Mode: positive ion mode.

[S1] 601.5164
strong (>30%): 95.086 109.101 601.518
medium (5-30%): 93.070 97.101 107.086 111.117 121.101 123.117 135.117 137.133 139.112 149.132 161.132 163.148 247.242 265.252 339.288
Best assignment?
C39H69O4+; most likely C39H70O5 as [M+H-H2O]+. No structure assigned. Confidence 0.83. RT = 48.2 min.
Annotated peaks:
  93.070: C7H9+
  95.086: C7H11+
  97.101: C7H13+
  107.086: C8H11+
  109.101: C8H13+
  111.117: C8H15+
  121.101: C9H13+
  123.117: C9H15+
  135.117: C10H15+
  137.133: C10H17+
  139.112: C9H15O+
  149.132: C11H17+
  161.132: C12H17+
  163.148: C12H19+
  247.242: C18H31+
  265.252: C18H33O+
  339.288: C21H39O3+
  601.518: precursor

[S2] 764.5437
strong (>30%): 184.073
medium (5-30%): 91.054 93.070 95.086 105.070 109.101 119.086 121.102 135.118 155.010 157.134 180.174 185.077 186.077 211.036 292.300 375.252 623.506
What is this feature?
Best ion formula, uncertain: C40H79NO10P+. A better scan would help confirm this. Confidence 0.72. RT = 47.3 min.
Annotated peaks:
  91.054: C7H7+
  93.070: C7H9+
  95.086: C7H11+
  105.070: C8H9+
  109.101: C8H13+
  119.086: C9H11+
  121.102: C9H13+
  135.118: C10H15+
  155.010: C3H8O5P+
  180.174: C12H22N+
  184.073: C5H15NO4P+
  211.036: C6H12O6P+
  292.300: C20H38N+
  375.252: C23H35O4+

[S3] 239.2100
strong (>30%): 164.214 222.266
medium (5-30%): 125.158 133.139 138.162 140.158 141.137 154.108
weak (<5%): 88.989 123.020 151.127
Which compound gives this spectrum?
Ion formula C14H27N2O+; adduct and structure open. A better scan would help confirm this. Much of the strong signal is not assigned to this ion. RT = 47.7 min

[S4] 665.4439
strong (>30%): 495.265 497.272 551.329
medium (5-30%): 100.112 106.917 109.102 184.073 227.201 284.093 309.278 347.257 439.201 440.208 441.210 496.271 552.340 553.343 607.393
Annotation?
Fragments with one fitting formula: 109.102 C8H13+, 100.112 C6H14N+. No formula scored well. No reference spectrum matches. RT = 47.2 min

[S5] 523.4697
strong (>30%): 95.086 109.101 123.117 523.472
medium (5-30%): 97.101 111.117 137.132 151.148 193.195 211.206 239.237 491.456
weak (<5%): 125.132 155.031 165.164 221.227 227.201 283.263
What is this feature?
Best ion formula, uncertain: C33H63O4+. RT = 47.9 min.
Annotated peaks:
  95.086: C7H11+
  97.101: C7H13+
  109.101: C8H13+
  111.117: C8H15+
  123.117: C9H15+
  137.132: C10H17+
  151.148: C11H19+
  193.195: C14H25+
  211.206: C14H27O+
  221.227: C16H29+
  227.201: C14H27O2+
  239.237: C16H31O+
  283.263: C18H35O2+
  523.472: precursor

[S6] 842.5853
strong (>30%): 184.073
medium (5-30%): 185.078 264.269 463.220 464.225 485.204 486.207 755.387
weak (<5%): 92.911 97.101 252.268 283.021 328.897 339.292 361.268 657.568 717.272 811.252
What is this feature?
Best ion formula, uncertain: C46H85NO10P+. A better scan would help confirm this. Confidence 0.66. RT = 47.4 min.
Annotated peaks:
  184.073: C5H15NO4P+
  264.269: C18H34N+

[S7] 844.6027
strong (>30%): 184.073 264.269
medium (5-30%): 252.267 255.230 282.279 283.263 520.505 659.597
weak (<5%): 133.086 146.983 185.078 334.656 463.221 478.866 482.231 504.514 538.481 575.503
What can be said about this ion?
Probably PS 40:2, C46H86NO10P, as [M+H]+. A better scan would help confirm this. Confidence 0.85. RT = 47.0 min.
Annotated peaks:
  184.073: C5H15NO4P+
  252.267: C17H34N+
  264.269: C18H34N+
  282.279: C18H36NO+
  283.263: C18H35O2+
  504.514: C34H66NO+
  659.597: C43H79O4+

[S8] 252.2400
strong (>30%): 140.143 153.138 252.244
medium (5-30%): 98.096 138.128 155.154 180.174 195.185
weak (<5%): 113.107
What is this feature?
C15H30N3+; most likely C15H29N3 as [M+H]+. No structure assigned. Confidence 0.76. RT = 48.3 min.
Annotated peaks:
  98.096: C6H12N+
  138.128: C9H16N+
  140.143: C9H18N+
  153.138: C9H17N2+
  155.154: C9H19N2+
  180.174: C12H22N+
  195.185: C12H23N2+
  252.244: precursor

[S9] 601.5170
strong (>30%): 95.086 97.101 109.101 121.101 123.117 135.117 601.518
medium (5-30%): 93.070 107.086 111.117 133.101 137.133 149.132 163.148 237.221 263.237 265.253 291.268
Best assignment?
C39H69O4+; most likely C39H70O5 as [M+H-H2O]+. No structure assigned. Confidence 0.83. RT = 47.1 min.
Annotated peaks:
  93.070: C7H9+
  95.086: C7H11+
  97.101: C7H13+
  107.086: C8H11+
  109.101: C8H13+
  111.117: C8H15+
  121.101: C9H13+
  123.117: C9H15+
  133.101: C10H13+
  135.117: C10H15+
  137.133: C10H17+
  149.132: C11H17+
  163.148: C12H19+
  237.221: C16H29O+
  263.237: C18H31O+
  265.253: C18H33O+
  291.268: C20H35O+
  601.518: precursor

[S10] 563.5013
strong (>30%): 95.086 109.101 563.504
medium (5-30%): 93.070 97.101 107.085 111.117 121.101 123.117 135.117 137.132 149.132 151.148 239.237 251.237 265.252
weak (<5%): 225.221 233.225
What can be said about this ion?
Best ion formula, uncertain: C36H67O4+. RT = 47.9 min.
Annotated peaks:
  93.070: C7H9+
  95.086: C7H11+
  97.101: C7H13+
  107.085: C8H11+
  109.101: C8H13+
  111.117: C8H15+
  121.101: C9H13+
  123.117: C9H15+
  135.117: C10H15+
  137.132: C10H17+
  149.132: C11H17+
  151.148: C11H19+
  225.221: C15H29O+
  233.225: C17H29+
  239.237: C16H31O+
  251.237: C17H31O+
  265.252: C18H33O+
  563.504: precursor

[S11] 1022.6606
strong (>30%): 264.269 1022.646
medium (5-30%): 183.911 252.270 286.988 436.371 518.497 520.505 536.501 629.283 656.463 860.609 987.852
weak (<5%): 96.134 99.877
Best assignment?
[M+H]+ of C52H95NO18; a weak lead is iGb3Cer d18:1/16:1, CCCCCCCCCC=CCCCCC(=O)NC(COC1OC(CO)C(OC2OC(CO)C(O)C(OC3OC(CO)C(O)C(O)C3O)C2O)C(O)C1O)C(O)C=CCCCCCCCCCCCCC or something close to it. Confidence 0.51. RT = 47.5 min.
Annotated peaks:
  252.270: C17H34N+
  264.269: C18H34N+
  286.988: C6H7O13+
  436.371: C31H48O+•
  860.609: C46H86NO13+
Possible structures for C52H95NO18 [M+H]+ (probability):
  iGb3Cer d18:1/16:1, CCCCCCC=CCCCCCCCC(=O)NC(COC1OC(CO)C(OC2OC(CO)C(O)C(OC3OC(CO)C(O)C(O)C3O)C2O)C(O)C1O)C(O)C=CCCCCCCCCCCCCC: 0.13
  CCCCCCC=CCCCCCCCC(=O)NC(COC1OC(CO)C(OC2OC(CO)C(OC3OC(CO)C(O)C(O)C3O)C(O)C2O)C(O)C1O)C(O)C=CCCCCCCCCCCCCC: 0.11
  CCCCC=CCC=CCCCCCCCC(=O)NC(COC1OC(CO)C(OC2OC(CO)C(OC3OC(CO)C(O)C(O)C3O)C(O)C2O)C(O)C1O)C(O)CCCCCCCCCCCCCC: 0.06
  CCCCCCCC=CCCCCCCCC(=O)NC(COC1OC(CO)C(OC2OC(CO)C(OC3OC(CO)C(O)C(O)C3O)C(O)C2O)C(O)C1O)C(O)C=CCCCCCCCCCCCC: 0.06
  none of these: 0.64

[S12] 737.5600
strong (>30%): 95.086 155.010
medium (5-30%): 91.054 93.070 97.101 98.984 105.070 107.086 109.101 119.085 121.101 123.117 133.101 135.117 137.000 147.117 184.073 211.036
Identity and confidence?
Tentatively the lipid PE-Cer 40:5;O2 (C42H77N2O6P, [M+H]+). Confidence 0.51. RT = 46.8 min.
Annotated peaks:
  91.054: C7H7+
  93.070: C7H9+
  95.086: C7H11+
  97.101: C7H13+
  98.984: H4O4P+
  105.070: C8H9+
  107.086: C8H11+
  109.101: C8H13+
  119.085: C9H11+
  121.101: C9H13+
  123.117: C9H15+
  133.101: C10H13+
  135.117: C10H15+
  137.000: C3H6O4P+
  147.117: C11H15+
  155.010: C3H8O5P+
  184.073: C5H15NO4P+
  211.036: C6H12O6P+

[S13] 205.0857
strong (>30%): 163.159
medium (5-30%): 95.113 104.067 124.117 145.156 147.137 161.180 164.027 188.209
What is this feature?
Best ion formula, uncertain: C12H13O3+. A better scan would help confirm this. Much of the strong signal is not assigned to this ion. RT = 47.3 min

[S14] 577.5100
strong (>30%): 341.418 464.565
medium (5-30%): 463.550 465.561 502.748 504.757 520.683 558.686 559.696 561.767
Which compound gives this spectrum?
Likely inorganic or metal-containing ion. Confidence 0.65. RT = 46.8 min

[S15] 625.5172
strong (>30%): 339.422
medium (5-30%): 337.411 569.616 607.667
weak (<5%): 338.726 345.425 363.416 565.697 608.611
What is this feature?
Best ion formula, uncertain: C41H69O4+. Much of the strong signal is not assigned to this ion. RT = 47.1 min

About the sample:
Organism or sample type: Homo sapiens
MS platform: LTQ Orbitrap Velos
Run details: time: 0 h; treatment: icMERS-CoV infection; method: lipidomics LC-MS/MS positive mode, HSS T3 column, LTQ Orbitrap Velos; material: primary human airway epithelial cells
Data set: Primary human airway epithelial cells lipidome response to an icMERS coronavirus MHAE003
